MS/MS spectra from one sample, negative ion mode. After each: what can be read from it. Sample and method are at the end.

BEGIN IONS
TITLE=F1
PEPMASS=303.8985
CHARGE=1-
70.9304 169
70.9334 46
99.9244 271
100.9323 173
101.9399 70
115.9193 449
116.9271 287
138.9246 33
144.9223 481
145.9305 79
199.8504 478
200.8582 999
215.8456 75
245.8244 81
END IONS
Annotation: Reads as inorganic or metal-containing ion. Confidence 0.80. RT 40.7 min. Energy setting: 21.5.

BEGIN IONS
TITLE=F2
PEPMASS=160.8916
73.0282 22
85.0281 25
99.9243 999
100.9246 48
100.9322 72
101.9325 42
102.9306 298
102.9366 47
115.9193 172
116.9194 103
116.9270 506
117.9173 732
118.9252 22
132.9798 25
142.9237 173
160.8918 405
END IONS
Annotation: Reads as inorganic or metal-containing ion. Confidence 0.80. The spectrum may be mixed. RT 40.7 min. Energy setting: 21.5.

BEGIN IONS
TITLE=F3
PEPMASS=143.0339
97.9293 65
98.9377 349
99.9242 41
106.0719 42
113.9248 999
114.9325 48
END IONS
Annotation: Reads as inorganic or metal-containing ion. Confidence 0.80. The spectrum may be mixed. RT 40.7 min. Energy setting: 21.5.

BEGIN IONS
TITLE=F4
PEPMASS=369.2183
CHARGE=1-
128.9796 325
141.0551 292 C7H9O3-
233.1643 549
295.1812 999 C19H23N2O-
END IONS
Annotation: Ion formula probably C22H29N2O3-. A better scan would help confirm this. Confidence 0.82. RT 40.8 min. Energy setting: 21.5.

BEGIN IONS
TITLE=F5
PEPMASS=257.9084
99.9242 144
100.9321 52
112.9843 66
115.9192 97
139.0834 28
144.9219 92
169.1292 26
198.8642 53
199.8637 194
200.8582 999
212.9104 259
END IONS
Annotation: Reads as inorganic or metal-containing ion. Confidence 0.80. RT 40.7 min. Energy setting: 21.5.

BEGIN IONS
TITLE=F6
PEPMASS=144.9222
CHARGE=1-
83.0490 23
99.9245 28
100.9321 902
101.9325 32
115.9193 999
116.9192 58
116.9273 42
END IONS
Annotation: Reads as inorganic or metal-containing ion. Confidence 0.80. RT 40.7 min. Energy setting: 21.5.

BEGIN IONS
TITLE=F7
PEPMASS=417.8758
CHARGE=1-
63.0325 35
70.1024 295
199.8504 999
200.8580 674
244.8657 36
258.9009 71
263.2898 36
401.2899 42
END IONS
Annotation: Reads as inorganic or metal-containing ion. Confidence 0.80. RT 40.8 min. Energy setting: 21.5.

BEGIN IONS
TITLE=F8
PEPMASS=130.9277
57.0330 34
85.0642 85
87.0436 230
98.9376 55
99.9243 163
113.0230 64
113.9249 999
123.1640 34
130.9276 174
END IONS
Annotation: Reads as inorganic or metal-containing ion. Confidence 0.80. RT 40.7 min. Energy setting: 21.5.

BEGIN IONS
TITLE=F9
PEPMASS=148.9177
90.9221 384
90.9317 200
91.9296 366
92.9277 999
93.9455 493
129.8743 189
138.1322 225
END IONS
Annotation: Reads as inorganic or metal-containing ion. Confidence 0.80. RT 40.8 min. Energy setting: 21.5.

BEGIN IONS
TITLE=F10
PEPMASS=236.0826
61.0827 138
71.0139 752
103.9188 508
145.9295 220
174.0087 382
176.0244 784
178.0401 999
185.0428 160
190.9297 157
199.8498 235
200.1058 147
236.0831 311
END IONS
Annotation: No formula scored well. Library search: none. The spectrum may be mixed. RT 40.7 min. Energy setting: 21.5.

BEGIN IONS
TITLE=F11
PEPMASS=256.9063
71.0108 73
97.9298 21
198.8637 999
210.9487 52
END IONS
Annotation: Reads as inorganic or metal-containing ion. A better scan would help confirm this. Confidence 0.78. RT 40.7 min. Energy setting: 21.5.

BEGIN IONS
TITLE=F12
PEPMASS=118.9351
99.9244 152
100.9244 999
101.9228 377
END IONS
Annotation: Reads as inorganic or metal-containing ion. A better scan would help confirm this. Confidence 0.78. The spectrum may be mixed. RT 40.7 min. Energy setting: 21.5.

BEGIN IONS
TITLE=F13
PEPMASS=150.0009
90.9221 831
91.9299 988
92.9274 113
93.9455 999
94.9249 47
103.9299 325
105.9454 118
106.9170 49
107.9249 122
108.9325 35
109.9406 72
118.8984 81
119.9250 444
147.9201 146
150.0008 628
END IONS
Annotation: Reads as inorganic or metal-containing ion. Confidence 0.80. The spectrum may be mixed. RT 40.7 min. Energy setting: 21.5.

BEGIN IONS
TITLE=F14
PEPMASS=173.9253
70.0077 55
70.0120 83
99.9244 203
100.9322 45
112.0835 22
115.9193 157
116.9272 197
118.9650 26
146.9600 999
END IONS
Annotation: Reads as inorganic or metal-containing ion. Confidence 0.80. RT 40.7 min. Energy setting: 21.5.

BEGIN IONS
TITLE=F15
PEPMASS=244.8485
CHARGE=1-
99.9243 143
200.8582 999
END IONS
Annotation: Reads as inorganic or metal-containing ion. Confidence 0.65. RT 40.8 min. Energy setting: 21.5.

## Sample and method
Sample origin: Solanum lycopersicum
Mass spectrometer: Thermo Q Exactive Plus Orbitrap
Material: roots
Treatment: control (no waterlogging)
Method: C30 reversed phase, negative mode
Extract: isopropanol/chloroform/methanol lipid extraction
Strain: Moneymaker
Title: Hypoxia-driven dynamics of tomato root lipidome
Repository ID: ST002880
